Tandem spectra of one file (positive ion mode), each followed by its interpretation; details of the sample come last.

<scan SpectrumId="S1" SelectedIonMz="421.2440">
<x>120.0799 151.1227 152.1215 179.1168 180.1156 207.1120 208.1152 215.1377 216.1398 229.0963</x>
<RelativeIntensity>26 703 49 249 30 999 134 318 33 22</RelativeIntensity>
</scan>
Likely formula C21H32N4O5 ([M+H]+, ion C21H33N4O5+). Class: Carboxylic acids and derivatives. Estimated probability 0.82. Elutes at 382 s.
Annotated peaks: 151.1227: C9H15N2+; 179.1168: C10H15N2O+; 207.1120: C11H15N2O2+; 215.1377: C10H19N2O3+

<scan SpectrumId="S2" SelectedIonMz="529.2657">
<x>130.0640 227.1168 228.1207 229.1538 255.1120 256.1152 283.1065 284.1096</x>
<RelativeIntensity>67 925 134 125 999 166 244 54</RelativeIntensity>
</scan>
Tentative composition C27H37N4O7+. This ion alone may not settle the call. Estimated probability 0.69. Elutes at 389 s.
Annotated peaks: 130.0640: C9H8N+; 227.1168: C14H15N2O+; 229.1538: C11H21N2O3+; 255.1120: C15H15N2O2+; 283.1065: C16H15N2O3+

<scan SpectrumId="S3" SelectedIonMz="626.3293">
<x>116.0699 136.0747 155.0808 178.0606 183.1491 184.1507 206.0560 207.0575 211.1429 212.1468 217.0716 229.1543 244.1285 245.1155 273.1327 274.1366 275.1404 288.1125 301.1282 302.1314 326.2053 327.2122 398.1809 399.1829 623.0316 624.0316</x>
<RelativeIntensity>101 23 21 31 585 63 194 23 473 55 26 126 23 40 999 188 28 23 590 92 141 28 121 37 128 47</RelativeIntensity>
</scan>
Likely formula C31H43N7O7 ([M+H]+, ion C31H44N7O7+). Estimated probability 0.85. Elutes at 390 s.
Annotated peaks: 116.0699: C5H10NO2+; 183.1491: C10H19N2O+; 211.1429: C11H19N2O2+; 229.1543: C11H21N2O3+; 398.1809: C20H24N5O4+

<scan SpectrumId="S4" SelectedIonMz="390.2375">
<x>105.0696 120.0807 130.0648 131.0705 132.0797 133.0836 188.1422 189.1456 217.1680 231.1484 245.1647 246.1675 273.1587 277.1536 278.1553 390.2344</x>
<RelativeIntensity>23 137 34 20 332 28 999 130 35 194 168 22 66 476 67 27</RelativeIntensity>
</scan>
Tentative composition C21H32N3O4+. Estimated probability 0.78. Elutes at 393 s.
Annotated peaks: 120.0807: C8H10N+; 132.0797: C9H10N+; 188.1422: C13H18N+; 231.1484: C14H19N2O+ (loss of C7H13NO3); 245.1647: C15H21N2O+ (loss of C6H11NO3); 273.1587: C16H21N2O2+ (loss of C5H11NO2); 277.1536: C15H21N2O3+ (loss of C6H11NO); 390.2344: precursor

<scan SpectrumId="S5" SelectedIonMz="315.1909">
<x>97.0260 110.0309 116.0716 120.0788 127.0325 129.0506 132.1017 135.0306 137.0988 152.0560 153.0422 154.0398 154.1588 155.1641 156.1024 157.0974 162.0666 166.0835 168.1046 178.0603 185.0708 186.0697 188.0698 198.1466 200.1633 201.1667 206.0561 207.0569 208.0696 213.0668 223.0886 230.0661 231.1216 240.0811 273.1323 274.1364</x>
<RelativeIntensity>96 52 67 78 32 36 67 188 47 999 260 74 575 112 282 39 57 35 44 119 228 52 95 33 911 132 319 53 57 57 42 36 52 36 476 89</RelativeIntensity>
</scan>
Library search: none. Formula: undetermined. Small ions: 154.1588 C10H20N+, 132.1017 C6H14NO2+. Elutes at 399 s.

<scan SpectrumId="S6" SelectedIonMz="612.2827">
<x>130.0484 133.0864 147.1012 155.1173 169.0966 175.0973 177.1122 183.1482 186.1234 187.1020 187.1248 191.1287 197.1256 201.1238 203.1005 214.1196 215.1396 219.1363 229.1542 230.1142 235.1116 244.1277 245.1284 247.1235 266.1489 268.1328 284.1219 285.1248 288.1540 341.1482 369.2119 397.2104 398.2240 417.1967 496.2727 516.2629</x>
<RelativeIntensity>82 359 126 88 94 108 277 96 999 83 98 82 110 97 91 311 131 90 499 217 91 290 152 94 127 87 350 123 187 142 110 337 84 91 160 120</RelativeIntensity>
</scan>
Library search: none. Formula: undetermined. Small ions: 155.1173 C8H15N2O+, 147.1012 C7H15O3+, 130.0484 C5H8NO3+. Elutes at 401 s.

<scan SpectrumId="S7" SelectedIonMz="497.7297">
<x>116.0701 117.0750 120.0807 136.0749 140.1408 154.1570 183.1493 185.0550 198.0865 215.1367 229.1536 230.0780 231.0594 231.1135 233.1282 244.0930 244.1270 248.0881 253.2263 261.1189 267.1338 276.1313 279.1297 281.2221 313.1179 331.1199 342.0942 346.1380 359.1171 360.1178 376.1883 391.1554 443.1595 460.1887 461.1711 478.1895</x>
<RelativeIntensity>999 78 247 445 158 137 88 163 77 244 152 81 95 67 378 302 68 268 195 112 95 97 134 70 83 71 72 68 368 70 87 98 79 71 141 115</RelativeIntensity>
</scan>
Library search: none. Formula: undetermined. Small ions: 120.0807 C8H10N+, 116.0701 C5H10NO2+. Often a marker: 120.0807 (phenylalanine immonium); isomers are possible. Elutes at 404 s.

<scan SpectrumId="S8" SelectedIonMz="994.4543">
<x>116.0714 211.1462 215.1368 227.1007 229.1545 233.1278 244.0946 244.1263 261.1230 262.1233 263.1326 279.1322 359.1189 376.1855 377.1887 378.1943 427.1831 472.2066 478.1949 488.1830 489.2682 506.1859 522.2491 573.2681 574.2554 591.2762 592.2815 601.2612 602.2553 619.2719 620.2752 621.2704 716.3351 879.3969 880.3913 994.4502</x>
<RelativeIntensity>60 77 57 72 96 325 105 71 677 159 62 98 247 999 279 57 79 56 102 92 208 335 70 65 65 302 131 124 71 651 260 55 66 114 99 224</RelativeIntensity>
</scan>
Tentative composition C47H64N9O15+. Estimated probability 0.61. Elutes at 406 s.
Annotated peaks: 211.1462: C16H19+; 227.1007: C10H15N2O4+; 229.1545: C11H21N2O3+; 233.1278: C13H17N2O2+; 244.0946: C14H14NO3+; 261.1230: C14H17N2O3+; 279.1322: C14H19N2O4+; 994.4502: precursor

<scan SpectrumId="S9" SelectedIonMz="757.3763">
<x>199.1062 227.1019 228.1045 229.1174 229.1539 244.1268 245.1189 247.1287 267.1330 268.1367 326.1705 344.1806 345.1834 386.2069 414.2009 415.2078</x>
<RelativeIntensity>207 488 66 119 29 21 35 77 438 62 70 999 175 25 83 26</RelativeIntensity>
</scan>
Tentative composition C37H53N6O11+. Estimated probability 0.78. Elutes at 408 s.
Annotated peaks: 199.1062: C9H15N2O3+; 344.1806: C15H26N3O6+; 414.2009: C22H28N3O5+

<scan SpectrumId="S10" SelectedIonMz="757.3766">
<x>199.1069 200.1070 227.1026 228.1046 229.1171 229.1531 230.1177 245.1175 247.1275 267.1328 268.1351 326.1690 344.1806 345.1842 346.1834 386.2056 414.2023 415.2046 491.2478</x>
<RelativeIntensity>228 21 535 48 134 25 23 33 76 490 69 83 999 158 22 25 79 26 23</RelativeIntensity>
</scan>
Tentative composition C37H53N6O11+. Estimated probability 0.78. Elutes at 410 s.
Annotated peaks: 199.1069: C9H15N2O3+; 229.1171: C10H17N2O4+; 326.1690: C15H24N3O5+; 344.1806: C15H26N3O6+

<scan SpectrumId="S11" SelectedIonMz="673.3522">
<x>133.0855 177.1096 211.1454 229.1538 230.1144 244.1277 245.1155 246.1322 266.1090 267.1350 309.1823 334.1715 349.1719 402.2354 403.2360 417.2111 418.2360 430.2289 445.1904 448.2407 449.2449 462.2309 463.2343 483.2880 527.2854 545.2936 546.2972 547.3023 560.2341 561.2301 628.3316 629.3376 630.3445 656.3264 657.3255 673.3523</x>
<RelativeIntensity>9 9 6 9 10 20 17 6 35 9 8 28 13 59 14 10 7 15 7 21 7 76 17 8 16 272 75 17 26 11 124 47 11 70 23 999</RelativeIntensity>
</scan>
Likely formula C31H50N6O9 ([M+Na]+, ion C31H50N6NaO9+). Estimated probability 0.78. Elutes at 413 s.
Annotated peaks: 244.1277: C10H18N3O4+; 245.1155: C15H17O3+; 527.2854: C28H39N4O6+ (loss of C3H11N2NaO3); 628.3316: C30H47N5NaO8+ (loss of CH3NO); 630.3445: C30H49N5NaO8+ (loss of HNCO); 656.3264: C31H47N5NaO9+ (loss of NH3); 673.3523: precursor

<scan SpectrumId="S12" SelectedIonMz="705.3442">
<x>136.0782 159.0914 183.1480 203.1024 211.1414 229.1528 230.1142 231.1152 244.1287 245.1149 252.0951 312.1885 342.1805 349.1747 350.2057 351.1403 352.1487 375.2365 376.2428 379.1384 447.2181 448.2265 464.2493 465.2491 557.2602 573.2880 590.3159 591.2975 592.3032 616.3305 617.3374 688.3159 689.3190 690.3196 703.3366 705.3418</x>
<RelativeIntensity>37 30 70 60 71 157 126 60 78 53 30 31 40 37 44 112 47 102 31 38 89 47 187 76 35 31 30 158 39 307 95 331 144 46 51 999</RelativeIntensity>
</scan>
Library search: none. Tentative formulas, best first: C36H50N4NaO9+ (score 0.15, explains 91%). Mass differences fit NH3 to 688.3159. Elutes at 415 s.

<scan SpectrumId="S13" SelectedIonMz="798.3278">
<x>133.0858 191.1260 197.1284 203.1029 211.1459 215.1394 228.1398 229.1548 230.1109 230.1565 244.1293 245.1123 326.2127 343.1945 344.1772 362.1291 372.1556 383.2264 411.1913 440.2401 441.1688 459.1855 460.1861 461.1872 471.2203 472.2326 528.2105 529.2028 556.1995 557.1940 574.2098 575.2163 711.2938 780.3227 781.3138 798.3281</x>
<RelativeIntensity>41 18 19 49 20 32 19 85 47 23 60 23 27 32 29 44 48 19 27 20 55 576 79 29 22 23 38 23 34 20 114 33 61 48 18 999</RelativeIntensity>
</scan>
Likely formula C35H49N7O13 ([M+Na]+, ion C35H49N7NaO13+). This ion alone may not settle the call. Estimated probability 0.83. Elutes at 416 s.
Annotated peaks: 133.0858: C6H13O3+; 215.1394: C13H20NaO+; 326.2127: C10H28N7O5+; 798.3281: precursor

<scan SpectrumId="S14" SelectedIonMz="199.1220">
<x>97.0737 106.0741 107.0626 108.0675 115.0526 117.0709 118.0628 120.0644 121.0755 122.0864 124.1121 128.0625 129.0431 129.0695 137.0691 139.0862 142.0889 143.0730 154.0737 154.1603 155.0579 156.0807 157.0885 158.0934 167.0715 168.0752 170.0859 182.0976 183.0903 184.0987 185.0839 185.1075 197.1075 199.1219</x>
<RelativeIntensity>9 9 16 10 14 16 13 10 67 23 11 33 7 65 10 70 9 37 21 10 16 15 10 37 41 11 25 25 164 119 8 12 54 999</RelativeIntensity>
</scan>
Likely formula C13H14N2 ([M+H]+, ion C13H15N2+). This scan alone may not settle the call. Estimated probability 0.83. Elutes at 426 s.
Annotated peaks: 121.0755: C7H9N2+ (loss of C6H6); 129.0431: C8H5N2+ (loss of C5H10); 129.0695: C10H9+ (loss of C3H6N2); 143.0730: C10H9N+•; 156.0807: C11H10N+ (loss of C2H5N); 167.0715: C12H9N+•; 183.0903: C12H11N2+ (loss of CH4); 184.0987: C12H12N2+•; 199.1219: precursor

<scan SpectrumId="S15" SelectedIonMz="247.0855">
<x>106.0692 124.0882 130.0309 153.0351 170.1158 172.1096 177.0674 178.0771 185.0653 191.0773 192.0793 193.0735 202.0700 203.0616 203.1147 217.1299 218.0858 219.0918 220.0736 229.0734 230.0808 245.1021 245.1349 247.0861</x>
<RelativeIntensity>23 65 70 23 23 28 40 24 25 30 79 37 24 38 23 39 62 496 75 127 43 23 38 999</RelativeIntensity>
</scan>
Likely formula C16H10N2O ([M+H]+, ion C16H11N2O+). Estimated probability 0.86. Elutes at 432 s.
Ranked candidates for C16H10N2O [M+H]+: Oc1ccc2c(c1)c1ccccc1c1nccnc21 (in silico), p=0.04; Oc1cccc2c3nccnc3c3ccccc3c12 (in silico), p=0.04; Oc1ccc2c(c1)ncc1c3ccccc3ncc21 (in silico), p=0.03; other, p=0.89
Annotated peaks: 192.0793: C14H10N+ (loss of C2HNO); 219.0918: C15H11N2+ (loss of CO); 220.0736: C15H10NO+ (loss of HCN); 247.0861: precursor

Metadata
Species: Staphylococcus aureus
Acquired on: maXis
This injection: material: culture supernatant XAD16 extract; treatment: monoculture; medium: BHI liquid medium; strain: JE2; method: C18 reversed phase, ESI positive, maXis Q-TOF; setting: anaerobic culture
Dataset: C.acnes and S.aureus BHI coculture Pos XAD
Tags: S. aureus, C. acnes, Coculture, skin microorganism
